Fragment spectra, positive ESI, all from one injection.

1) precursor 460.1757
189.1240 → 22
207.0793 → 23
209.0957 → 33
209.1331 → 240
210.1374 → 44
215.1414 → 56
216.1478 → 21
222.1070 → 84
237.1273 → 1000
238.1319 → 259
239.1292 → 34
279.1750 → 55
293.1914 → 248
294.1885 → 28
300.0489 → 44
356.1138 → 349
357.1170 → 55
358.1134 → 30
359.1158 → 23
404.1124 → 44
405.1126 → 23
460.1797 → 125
Formula candidates: C22H31NNaO6S+ (score 0.15, explains 95%). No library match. Eluted at 8.8 min.

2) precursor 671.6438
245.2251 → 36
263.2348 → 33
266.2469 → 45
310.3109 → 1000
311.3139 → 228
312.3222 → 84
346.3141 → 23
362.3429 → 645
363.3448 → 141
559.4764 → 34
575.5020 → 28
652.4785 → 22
Formula candidates: C44H83N2O2+ (score 0.46, explains 47%). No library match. Eluted at 8.8 min.

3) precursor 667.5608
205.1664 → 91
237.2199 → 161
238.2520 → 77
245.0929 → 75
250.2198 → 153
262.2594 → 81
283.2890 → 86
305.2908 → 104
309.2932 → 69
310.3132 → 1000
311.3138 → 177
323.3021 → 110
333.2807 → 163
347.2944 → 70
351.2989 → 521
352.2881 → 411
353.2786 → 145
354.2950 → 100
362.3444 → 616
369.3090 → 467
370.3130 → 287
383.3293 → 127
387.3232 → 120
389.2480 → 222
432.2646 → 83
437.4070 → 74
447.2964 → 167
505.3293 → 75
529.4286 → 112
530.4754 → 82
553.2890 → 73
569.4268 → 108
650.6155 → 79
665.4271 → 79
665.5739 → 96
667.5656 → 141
Ion formula probably C39H75N2O6+. This scan alone may not settle the call. Eluted at 8.9 min.

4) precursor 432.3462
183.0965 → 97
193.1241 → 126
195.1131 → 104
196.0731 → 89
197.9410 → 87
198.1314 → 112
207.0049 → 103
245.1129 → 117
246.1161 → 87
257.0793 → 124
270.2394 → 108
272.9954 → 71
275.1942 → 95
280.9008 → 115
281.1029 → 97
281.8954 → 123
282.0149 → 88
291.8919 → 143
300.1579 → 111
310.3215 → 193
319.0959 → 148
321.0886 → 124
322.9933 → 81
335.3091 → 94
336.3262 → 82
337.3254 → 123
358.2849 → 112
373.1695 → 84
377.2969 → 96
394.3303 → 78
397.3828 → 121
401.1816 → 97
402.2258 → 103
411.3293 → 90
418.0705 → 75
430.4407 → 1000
Ion formula probably C27H46NO3+. Much of the strong signal is not assigned to this ion. Eluted at 8.9 min.

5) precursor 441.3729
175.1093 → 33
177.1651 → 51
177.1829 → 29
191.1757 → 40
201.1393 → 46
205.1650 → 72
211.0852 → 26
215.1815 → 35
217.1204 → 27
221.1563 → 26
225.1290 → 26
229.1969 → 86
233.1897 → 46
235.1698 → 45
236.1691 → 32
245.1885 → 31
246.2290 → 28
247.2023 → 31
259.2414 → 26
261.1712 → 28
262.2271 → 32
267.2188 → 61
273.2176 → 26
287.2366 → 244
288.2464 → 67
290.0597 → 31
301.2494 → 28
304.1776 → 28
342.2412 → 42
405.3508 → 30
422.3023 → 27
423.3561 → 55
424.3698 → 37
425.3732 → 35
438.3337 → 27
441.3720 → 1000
Ion formula probably C30H49O2+. Eluted at 9.0 min.

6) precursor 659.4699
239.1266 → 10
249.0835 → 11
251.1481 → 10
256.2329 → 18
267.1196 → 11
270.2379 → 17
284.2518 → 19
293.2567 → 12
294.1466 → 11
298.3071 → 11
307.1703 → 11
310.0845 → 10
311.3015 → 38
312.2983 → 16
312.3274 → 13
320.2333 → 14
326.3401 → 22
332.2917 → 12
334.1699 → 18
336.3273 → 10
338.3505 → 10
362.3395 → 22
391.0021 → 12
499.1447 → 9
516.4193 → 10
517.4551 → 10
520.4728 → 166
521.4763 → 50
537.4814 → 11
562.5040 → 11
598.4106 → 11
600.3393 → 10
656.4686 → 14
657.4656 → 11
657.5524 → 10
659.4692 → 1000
Composition C34H68NaO10+; not identified further. This ion alone may not settle the call. Eluted at 9.0 min.

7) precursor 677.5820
247.1371 → 76
256.2633 → 62 = C16H34NO+
263.2379 → 128 = C18H31O+
265.1451 → 66
265.2501 → 145
276.1441 → 47
283.2440 → 75
302.1715 → 42
308.1323 → 44
331.3079 → 47
332.2942 → 90 = C22H38NO+
333.3221 → 58
334.3069 → 67
338.3452 → 89
354.2045 → 100
359.3044 → 394 = C23H39N2O+
367.2837 → 56 = C22H39O4+
377.3138 → 730
378.3041 → 391
379.3033 → 333
385.3085 → 56
395.3261 → 1000 = C23H43N2O3+
396.3257 → 236
397.3440 → 239 = C23H45N2O3+
398.3432 → 112
413.3380 → 190 = C23H45N2O4+
548.3879 → 153
549.3866 → 60
565.3576 → 76
659.5667 → 68
660.5670 → 44
674.4575 → 185
674.5429 → 104
675.3698 → 51
675.4655 → 64
677.5801 → 225 = C41H77N2O5+ (precursor)
Tentatively CCCCCC=CCC=CCCCCCCCCCC(=O)OC(CCCCCCCC)CCCCCCC(=O)NC(CCCN)C(=O)O or a related isomer (C41H76N2O5, [M+H]+). This scan alone may not settle the call. Eluted at 9.1 min.
Chance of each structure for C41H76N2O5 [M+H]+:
CCCCCC=CCC=CCCCCCCCCCC(=O)OC(CCCCCCCC)CCCCCCC(=O)NC(CCCN)C(=O)O (22%)
CCCCCC=CCC=CCCCCCCCCCC(=O)OC(CCCCCCC)CCCCCCCC(=O)NC(CCCN)C(=O)O (in silico) (3%)
not listed (75%)

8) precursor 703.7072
270.2790 → 200 = C17H36NO+
271.2838 → 34
350.3405 → 28
352.3573 → 1000 = C23H46NO+
353.3598 → 249
364.3550 → 33
563.5001 → 38
564.5027 → 32
Ion formula probably C46H91N2O2+. This ion alone may not settle the call. Eluted at 9.4 min.

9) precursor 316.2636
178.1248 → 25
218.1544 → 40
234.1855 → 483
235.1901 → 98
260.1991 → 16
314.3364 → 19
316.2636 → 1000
Formula candidates: C21H34NO+ (score 0.78, explains 46%). Under C21H34NO+: fragment formulas: 234.1855 C15H24NO+, 218.1544 C14H20NO+. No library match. Eluted at 9.4 min.

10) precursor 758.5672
176.0861 → 22
184.0748 → 116 = C12H10NO+
185.0760 → 35
189.1685 → 40
205.1598 → 20
209.1159 → 21
209.1551 → 21
211.0737 → 21
265.1049 → 53
279.2800 → 32
281.0991 → 62
283.1150 → 42
294.1699 → 20
299.2283 → 23
309.1323 → 25
309.1675 → 21
320.1442 → 37
325.1297 → 24
343.2044 → 20
344.1531 → 21
362.1585 → 35
391.3077 → 25
447.2973 → 30
505.3396 → 23
521.4581 → 30
563.3786 → 45
575.5100 → 26
603.5357 → 1000 = C39H71O4+
604.5385 → 353
605.5345 → 66
617.5374 → 41
679.4651 → 33
754.5283 → 23
755.4860 → 40
756.5126 → 49
Likely formula C42H80NO8P ([M+H]+, ion C42H81NO8P+). Likely class: Glycerophospholipids. Eluted at 9.5 min.

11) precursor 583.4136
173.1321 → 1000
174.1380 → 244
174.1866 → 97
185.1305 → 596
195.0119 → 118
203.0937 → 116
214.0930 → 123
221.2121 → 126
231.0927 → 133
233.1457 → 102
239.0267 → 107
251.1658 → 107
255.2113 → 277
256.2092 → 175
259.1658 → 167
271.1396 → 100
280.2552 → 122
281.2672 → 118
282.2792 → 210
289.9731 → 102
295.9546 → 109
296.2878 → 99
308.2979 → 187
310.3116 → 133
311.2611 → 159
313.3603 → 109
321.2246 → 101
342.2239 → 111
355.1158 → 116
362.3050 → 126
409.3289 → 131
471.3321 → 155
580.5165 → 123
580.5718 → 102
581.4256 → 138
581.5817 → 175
Ion formula probably C40H55O3+. This scan alone may not settle the call. Much of the strong signal is not assigned to this ion. Eluted at 10.1 min.

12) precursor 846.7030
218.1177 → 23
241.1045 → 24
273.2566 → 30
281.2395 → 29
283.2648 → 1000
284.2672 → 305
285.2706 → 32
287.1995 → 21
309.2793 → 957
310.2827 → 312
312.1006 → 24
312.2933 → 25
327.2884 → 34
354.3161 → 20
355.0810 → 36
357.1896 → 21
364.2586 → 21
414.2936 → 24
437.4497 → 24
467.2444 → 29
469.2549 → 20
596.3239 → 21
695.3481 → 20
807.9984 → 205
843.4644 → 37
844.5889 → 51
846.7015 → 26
Ion formula probably C48H96NO10+. This scan alone may not settle the call. Eluted at 10.3 min.

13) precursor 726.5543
208.1366 → 168
209.1368 → 51
210.0752 → 68 = C10H12NO4+
250.0882 → 38
250.1432 → 1000 = C14H20NO3+
251.1493 → 127
270.0923 → 52
293.1711 → 50
294.1319 → 296
295.1364 → 103
305.2114 → 37
308.1480 → 46 = C16H22NO5+
310.1513 → 60
324.1782 → 42
330.0734 → 43
382.2243 → 153
406.2505 → 53
407.3362 → 43 = C22H47O6+
424.2665 → 163
425.2039 → 41
462.3290 → 46
480.3246 → 85
554.4019 → 100 = C31H56NO7+
560.2666 → 226
561.2690 → 80
562.2485 → 45
589.5065 → 40
666.5372 → 224
667.5296 → 130
668.5109 → 48 = C38H70NO8+ loss of C3H6O
668.5529 → 54
704.4705 → 41
706.4758 → 45
723.4005 → 54
724.6500 → 53
726.5607 → 45
Ion formula probably C41H76NO9+. This scan alone may not settle the call. Eluted at 10.4 min.

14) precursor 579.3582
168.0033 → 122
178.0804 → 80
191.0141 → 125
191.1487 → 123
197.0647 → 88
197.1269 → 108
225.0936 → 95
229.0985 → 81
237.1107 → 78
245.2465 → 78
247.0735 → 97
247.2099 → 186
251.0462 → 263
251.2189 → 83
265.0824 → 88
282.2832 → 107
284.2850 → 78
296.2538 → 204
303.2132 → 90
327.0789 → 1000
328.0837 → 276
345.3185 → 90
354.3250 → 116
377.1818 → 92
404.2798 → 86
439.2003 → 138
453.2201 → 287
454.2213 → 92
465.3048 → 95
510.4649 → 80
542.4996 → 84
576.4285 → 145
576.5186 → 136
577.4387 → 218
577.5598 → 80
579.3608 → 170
Ion formula probably C36H52O4P+. This scan alone may not settle the call. Eluted at 10.5 min.

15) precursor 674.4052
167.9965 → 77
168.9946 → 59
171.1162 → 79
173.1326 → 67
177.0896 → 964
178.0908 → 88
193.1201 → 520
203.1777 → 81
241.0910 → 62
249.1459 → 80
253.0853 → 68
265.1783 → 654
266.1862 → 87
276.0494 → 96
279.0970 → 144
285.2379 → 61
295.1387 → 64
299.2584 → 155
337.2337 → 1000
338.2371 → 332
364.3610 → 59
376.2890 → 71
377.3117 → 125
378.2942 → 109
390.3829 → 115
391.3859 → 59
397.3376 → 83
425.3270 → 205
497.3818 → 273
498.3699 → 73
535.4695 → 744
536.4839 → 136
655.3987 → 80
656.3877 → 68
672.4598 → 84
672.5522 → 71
Formula: undetermined. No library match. Eluted at 10.6 min.

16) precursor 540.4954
195.1187 → 38
208.2023 → 44
210.2350 → 41
219.1904 → 50
219.2099 → 52 = C16H27+
221.2347 → 48
222.1337 → 55
248.1431 → 52
256.2221 → 83
257.2334 → 90
270.2415 → 193 = C16H32NO2+
271.2425 → 43
282.2808 → 68
284.2218 → 51 = C16H30NO3+
284.2571 → 1000 = C17H34NO2+
284.3083 → 45
285.2640 → 78
293.2010 → 62
295.2059 → 56
296.2104 → 55
297.1971 → 45
299.2993 → 79
302.2635 → 84
312.2838 → 101
330.2979 → 66
390.3177 → 48
444.2510 → 48
465.4152 → 50
470.4363 → 77 = C32H56NO+ loss of CH10O3
472.3837 → 68
503.4753 → 39
522.4227 → 50
537.4597 → 48
538.3928 → 44
538.4432 → 44
538.5372 → 56
Composition C33H66NO4+; not identified further. This scan alone may not settle the call. Eluted at 10.7 min.

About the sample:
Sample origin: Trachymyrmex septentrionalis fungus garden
Mass spectrometer: maXis
Study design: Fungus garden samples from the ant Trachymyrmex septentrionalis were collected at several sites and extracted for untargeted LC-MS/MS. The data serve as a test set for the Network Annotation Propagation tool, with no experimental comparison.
Method: C18 reversed phase, ESI, maXis Q-TOF
Extract: dichloromethane/methanol
Material: fungus garden
Data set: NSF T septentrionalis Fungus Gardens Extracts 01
